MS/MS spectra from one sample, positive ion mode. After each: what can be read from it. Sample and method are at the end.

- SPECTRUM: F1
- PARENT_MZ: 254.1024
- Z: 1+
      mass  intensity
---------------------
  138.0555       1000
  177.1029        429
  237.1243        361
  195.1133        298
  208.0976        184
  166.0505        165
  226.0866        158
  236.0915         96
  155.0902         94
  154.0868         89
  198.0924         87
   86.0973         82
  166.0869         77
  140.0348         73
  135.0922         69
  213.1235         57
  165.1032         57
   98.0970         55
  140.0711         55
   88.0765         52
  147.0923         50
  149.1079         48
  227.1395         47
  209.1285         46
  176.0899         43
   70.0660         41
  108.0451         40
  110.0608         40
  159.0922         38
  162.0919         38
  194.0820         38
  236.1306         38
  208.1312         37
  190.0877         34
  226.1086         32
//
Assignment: C12H16NO5+; most likely C12H15NO5 as [M+H]+. No structure assigned. Confidence 0.81. RT 8.1 min.
Fragment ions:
  70.0660 C4H8N+
  86.0973 C5H12N+
  88.0765 C4H10NO+
  98.0970 C6H12N+
  108.0451 C6H6NO+
  138.0555 C7H8NO2+
  140.0348 C6H6NO3+
  140.0711 C7H10NO2+
  154.0868 C8H12NO2+
  166.0505 C8H8NO3+
  166.0869 C9H12NO2+
  208.0976 C11H14NO3+

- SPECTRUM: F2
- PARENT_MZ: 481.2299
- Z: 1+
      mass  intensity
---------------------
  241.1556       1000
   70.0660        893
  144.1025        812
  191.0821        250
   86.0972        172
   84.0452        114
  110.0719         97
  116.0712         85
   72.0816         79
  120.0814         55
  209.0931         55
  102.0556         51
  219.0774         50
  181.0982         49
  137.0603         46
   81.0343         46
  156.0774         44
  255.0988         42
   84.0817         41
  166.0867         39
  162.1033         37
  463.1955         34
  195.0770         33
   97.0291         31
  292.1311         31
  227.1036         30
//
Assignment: Fragments with one fitting formula: 144.1025 C7H14NO2+, 120.0814 C8H10N+, 116.0712 C5H10NO2+, 110.0719 C5H8N3+, 102.0556 C4H8NO2+, 86.0972 C5H12N+, 84.0452 C4H6NO+, 72.0816 C4H10N+. Often a marker: 86.0972 (leucine or isoleucine immonium); isomers are possible. RT 8.1 min.

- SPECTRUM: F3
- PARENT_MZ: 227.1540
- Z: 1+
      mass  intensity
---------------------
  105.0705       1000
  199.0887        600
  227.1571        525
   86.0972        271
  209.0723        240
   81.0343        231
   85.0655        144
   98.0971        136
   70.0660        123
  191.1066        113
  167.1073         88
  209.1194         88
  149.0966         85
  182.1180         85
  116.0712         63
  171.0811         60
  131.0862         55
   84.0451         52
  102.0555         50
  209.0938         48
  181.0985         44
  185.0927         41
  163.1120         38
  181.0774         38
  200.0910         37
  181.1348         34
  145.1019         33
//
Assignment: Fragments with one fitting formula: 131.0862 C10H11+, 105.0705 C8H9+, 98.0971 C6H12N+, 86.0972 C5H12N+, 70.0660 C4H8N+. Often a marker: 86.0972 (leucine or isoleucine immonium); isomers are possible. RT 8.1 min.

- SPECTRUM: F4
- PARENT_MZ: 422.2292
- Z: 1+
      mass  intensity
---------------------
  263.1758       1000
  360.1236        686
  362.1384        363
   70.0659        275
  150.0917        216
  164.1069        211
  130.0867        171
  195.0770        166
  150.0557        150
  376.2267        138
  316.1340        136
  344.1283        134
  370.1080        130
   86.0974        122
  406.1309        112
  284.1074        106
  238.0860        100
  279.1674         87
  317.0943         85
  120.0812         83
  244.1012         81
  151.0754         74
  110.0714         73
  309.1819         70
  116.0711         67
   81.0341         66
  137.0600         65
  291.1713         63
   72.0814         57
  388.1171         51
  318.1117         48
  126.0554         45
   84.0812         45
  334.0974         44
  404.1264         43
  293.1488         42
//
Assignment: Mass differences fit CH2O2 to 376.2267. Fragments with one fitting formula: 150.0917 C9H12NO+, 130.0867 C6H12NO2+, 120.0812 C8H10N+, 116.0711 C5H10NO2+, 110.0714 C5H8N3+, 86.0974 C5H12N+, 81.0341 C5H5O+, 72.0814 C4H10N+, 70.0659 C4H8N+. Often a marker: 70.0659 (proline immonium); isomers are possible. RT 8.1 min.

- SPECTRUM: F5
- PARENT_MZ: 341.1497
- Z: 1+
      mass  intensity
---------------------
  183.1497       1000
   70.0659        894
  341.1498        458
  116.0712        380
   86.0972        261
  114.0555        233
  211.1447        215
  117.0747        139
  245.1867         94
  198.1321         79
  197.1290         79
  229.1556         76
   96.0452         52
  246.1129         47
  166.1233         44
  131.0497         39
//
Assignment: Candidate ion formulas, none certain: C19H21N2O4+, score 0.66. If right, neutral C19H20N2O4, [M+H]+. If C19H21N2O4+: fragment formulas: 246.1129 C14H16NO3+, 166.1233 C10H16NO+, 116.0712 C5H10NO2+, 114.0555 C5H8NO2+, 96.0452 C5H6NO+, 86.0972 C5H12N+, 70.0659 C4H8N+. RT 8.1 min.

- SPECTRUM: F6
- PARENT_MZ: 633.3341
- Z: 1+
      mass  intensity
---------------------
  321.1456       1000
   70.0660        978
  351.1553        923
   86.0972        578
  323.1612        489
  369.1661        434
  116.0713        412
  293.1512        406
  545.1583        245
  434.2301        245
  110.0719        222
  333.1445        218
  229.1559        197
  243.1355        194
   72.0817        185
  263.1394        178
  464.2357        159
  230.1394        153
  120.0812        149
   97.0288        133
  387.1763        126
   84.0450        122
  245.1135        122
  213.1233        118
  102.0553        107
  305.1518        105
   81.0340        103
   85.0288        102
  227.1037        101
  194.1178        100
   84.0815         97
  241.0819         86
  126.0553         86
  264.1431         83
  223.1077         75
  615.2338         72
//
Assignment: Fragments with one fitting formula: 126.0553 C6H8NO2+, 120.0812 C8H10N+, 116.0713 C5H10NO2+, 110.0719 C5H8N3+, 102.0553 C4H8NO2+, 97.0288 C5H5O2+, 86.0972 C5H12N+, 85.0288 C4H5O2+, 84.0815 C5H10N+, 84.0450 C4H6NO+, 81.0340 C5H5O+, 70.0660 C4H8N+. Often a marker: 110.0719 (histidine immonium), 86.0972 (leucine or isoleucine immonium), 70.0660 (proline immonium); isomers are possible. RT 8.1 min.

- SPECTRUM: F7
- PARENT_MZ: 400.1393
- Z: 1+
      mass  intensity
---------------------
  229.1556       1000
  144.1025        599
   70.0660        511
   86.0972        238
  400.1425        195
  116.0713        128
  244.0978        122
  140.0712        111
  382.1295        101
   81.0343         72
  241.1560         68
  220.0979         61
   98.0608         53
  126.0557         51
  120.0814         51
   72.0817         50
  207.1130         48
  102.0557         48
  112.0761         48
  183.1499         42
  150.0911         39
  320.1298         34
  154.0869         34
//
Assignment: Mass differences fit H2O to 382.1295. Fragments with one fitting formula: 144.1025 C7H14NO2+, 140.0712 C7H10NO2+, 126.0557 C6H8NO2+, 120.0814 C8H10N+, 116.0713 C5H10NO2+, 98.0608 C5H8NO+, 86.0972 C5H12N+, 81.0343 C5H5O+, 72.0817 C4H10N+, 70.0660 C4H8N+. Often a marker: 86.0972 (leucine or isoleucine immonium), 70.0660 (proline immonium); isomers are possible. RT 8.1 min.

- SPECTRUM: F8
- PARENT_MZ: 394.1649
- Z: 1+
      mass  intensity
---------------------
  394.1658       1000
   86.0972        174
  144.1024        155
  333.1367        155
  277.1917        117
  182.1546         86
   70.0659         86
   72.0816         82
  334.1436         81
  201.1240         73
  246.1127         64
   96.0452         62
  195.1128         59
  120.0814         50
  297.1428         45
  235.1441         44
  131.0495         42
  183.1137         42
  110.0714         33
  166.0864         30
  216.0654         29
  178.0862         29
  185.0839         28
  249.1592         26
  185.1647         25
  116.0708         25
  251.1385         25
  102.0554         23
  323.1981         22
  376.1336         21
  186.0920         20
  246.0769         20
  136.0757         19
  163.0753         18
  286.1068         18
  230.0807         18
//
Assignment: Fragments with one fitting formula: 144.1024 C7H14NO2+, 120.0814 C8H10N+, 116.0708 C5H10NO2+, 110.0714 C5H8N3+, 102.0554 C4H8NO2+, 96.0452 C5H6NO+, 86.0972 C5H12N+, 72.0816 C4H10N+, 70.0659 C4H8N+. Often a marker: 120.0814 (phenylalanine immonium), 110.0714 (histidine immonium), 86.0972 (leucine or isoleucine immonium); isomers are possible. RT 8.0 min.

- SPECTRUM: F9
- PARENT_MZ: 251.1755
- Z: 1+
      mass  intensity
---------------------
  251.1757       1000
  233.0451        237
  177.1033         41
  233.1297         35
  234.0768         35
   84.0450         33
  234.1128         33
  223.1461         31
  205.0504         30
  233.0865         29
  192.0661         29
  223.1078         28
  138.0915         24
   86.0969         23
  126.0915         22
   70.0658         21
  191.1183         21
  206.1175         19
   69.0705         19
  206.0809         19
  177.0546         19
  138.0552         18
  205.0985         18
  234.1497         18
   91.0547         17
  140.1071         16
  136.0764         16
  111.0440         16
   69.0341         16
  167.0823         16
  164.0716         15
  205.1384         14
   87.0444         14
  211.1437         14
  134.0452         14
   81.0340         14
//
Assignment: Mass differences fit C2H4 to 223.1461. Fragments with one fitting formula: 167.0823 C8H11N2O2+, 138.0915 C8H12NO+, 138.0552 C7H8NO2+, 136.0764 C8H10NO+, 126.0915 C7H12NO+, 91.0547 C7H7+, 87.0444 C4H7O2+, 86.0969 C5H12N+, 84.0450 C4H6NO+, 81.0340 C5H5O+, 70.0658 C4H8N+, 69.0705 C5H9+, 69.0341 C4H5O+. RT 8.0 min.

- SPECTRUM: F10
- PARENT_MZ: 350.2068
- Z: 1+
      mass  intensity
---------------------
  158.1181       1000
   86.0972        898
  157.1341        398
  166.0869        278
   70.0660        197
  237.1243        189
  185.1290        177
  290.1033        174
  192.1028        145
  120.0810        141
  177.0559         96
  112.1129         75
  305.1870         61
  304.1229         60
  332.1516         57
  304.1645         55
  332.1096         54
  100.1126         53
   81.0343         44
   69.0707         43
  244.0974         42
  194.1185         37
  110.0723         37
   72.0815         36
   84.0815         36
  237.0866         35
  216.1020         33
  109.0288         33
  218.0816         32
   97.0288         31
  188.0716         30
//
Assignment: [M+H]+ of C18H27N3O4; a weak lead is Ile-Ala-Phe, CCC(C)C(N)C(=O)NC(C)C(=O)NC(Cc1ccccc1)C(=O)O or something close to it. Confidence 0.50. RT 8.1 min.
Fragment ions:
  69.0707 C5H9+
  70.0660 C4H8N+
  81.0343 C5H5O+
  86.0972 C5H12N+
  100.1126 C6H14N+
  112.1129 C7H14N+
  120.0810 C8H10N+
  157.1341 C8H17N2O+
  158.1181 C8H16NO2+
  166.0869 C9H12NO2+
  177.0559 C10H9O3+
  185.1290 C9H17N2O2+
  192.1028 C11H14NO2+
  237.1243 C12H17N2O3+
  305.1870 C17H25N2O3+

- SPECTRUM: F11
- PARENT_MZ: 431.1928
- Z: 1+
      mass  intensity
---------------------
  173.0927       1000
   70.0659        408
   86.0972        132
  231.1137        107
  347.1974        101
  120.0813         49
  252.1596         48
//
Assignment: Fragments with one fitting formula: 173.0927 C7H13N2O3+, 86.0972 C5H12N+, 70.0659 C4H8N+. Often a marker: 70.0659 (proline immonium); isomers are possible. Candidate ion formulas, none certain: C21H27N4O6+, score 0.17. RT 8.0 min.

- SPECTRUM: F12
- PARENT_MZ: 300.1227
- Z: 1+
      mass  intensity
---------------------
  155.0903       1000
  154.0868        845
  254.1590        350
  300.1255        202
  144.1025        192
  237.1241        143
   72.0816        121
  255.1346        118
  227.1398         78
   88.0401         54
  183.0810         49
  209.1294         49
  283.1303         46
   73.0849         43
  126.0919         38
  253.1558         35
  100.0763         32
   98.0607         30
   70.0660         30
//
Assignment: Best ion formula, uncertain: C17H18NO4+. Another ion of the same compound would help confirm this. Some main peaks are unassigned, so the spectrum may be mixed. RT 8.1 min.

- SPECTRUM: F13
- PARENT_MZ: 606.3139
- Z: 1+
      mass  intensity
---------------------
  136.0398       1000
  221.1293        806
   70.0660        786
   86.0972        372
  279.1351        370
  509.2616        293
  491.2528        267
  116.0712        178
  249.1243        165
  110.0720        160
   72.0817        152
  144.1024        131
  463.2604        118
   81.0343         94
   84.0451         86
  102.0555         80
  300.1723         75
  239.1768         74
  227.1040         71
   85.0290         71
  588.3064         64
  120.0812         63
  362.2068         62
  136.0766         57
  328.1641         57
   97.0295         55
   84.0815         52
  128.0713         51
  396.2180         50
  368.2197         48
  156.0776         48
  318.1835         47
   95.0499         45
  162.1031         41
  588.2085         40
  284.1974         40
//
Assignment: Fragments with one fitting formula: 144.1024 C7H14NO2+, 136.0766 C8H10NO+, 128.0713 C6H10NO2+, 120.0812 C8H10N+, 116.0712 C5H10NO2+, 110.0720 C5H8N3+, 102.0555 C4H8NO2+, 86.0972 C5H12N+, 85.0290 C4H5O2+, 84.0815 C5H10N+, 84.0451 C4H6NO+, 81.0343 C5H5O+, 70.0660 C4H8N+. Often a marker: 110.0720 (histidine immonium), 86.0972 (leucine or isoleucine immonium), 70.0660 (proline immonium); isomers are possible. Candidate ion formulas, none certain: C29H44N5O9+, score 0.10. RT 8.0 min.

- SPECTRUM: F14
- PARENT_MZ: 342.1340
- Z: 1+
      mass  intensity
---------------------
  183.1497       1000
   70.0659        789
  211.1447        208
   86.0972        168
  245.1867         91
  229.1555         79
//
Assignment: Best ion formula, uncertain: C19H20NO5+. This scan alone may not settle the call. Some main peaks are unassigned, so the spectrum may be mixed. RT 8.1 min.

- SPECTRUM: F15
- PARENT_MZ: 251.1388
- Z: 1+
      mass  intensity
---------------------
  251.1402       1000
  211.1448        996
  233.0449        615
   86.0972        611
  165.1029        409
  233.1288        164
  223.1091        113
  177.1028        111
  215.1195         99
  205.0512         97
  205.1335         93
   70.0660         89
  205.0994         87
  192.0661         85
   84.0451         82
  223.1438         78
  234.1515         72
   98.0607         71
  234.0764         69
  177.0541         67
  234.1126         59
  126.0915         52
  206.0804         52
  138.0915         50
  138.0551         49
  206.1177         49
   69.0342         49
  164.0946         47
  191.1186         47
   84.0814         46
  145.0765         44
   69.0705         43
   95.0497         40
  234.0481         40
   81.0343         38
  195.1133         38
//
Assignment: C13H19N2O3+; most likely C13H18N2O3 as [M+H]+. No structure assigned. Confidence 0.84. RT 8.1 min.
Fragment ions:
  69.0342 C4H5O+
  69.0705 C5H9+
  70.0660 C4H8N+
  84.0451 C4H6NO+
  84.0814 C5H10N+
  86.0972 C5H12N+
  98.0607 C5H8NO+
  126.0915 C7H12NO+
  138.0551 C7H8NO2+
  138.0915 C8H12NO+
  145.0765 C9H9N2+
  165.1029 C9H13N2O+
  177.1028 C10H13N2O+
  191.1186 C11H15N2O+
  192.0661 C10H10NO3+
  206.1177 C12H16NO2+
  215.1195 C13H15N2O+
  223.1091 C11H15N2O3+
  233.1288 C13H17N2O2+
  234.1126 C13H16NO3+
  251.1402 precursor

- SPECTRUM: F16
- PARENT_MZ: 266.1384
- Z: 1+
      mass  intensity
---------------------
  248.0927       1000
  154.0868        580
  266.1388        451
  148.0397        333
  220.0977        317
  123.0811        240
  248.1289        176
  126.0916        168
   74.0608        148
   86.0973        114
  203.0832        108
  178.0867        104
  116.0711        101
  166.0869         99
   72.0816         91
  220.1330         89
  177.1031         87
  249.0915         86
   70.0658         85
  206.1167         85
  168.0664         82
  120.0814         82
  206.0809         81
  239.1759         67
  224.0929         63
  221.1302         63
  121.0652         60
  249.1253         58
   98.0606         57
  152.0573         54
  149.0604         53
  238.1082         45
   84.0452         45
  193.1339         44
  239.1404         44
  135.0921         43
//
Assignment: Composition C14H20NO4+; not identified further. Confidence 1.00. RT 8.1 min.
Fragment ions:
  70.0658 C4H8N+
  72.0816 C4H10N+
  74.0608 C3H8NO+
  84.0452 C4H6NO+
  86.0973 C5H12N+
  98.0606 C5H8NO+
  116.0711 C5H10NO2+
  120.0814 C8H10N+
  121.0652 C8H9O+
  123.0811 C8H11O+
  126.0916 C7H12NO+
  148.0397 C8H6NO2+
  149.0604 C9H9O2+
  154.0868 C8H12NO2+
  166.0869 C9H12NO2+
  168.0664 C8H10NO3+
  178.0867 C10H12NO2+
  220.0977 C12H14NO3+
  224.0929 C11H14NO4+
  238.1082 C12H16NO4+
  248.1289 C14H18NO3+
  266.1388 precursor

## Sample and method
Source given for the study: cereal vinegar sediment (food)
Mass spectrometer: Q Exactive HF-X
Extract: 80% methanol
Material: cereal vinegar sediment
Method: positive mode, HSS T3, Q Exactive HF-X
Data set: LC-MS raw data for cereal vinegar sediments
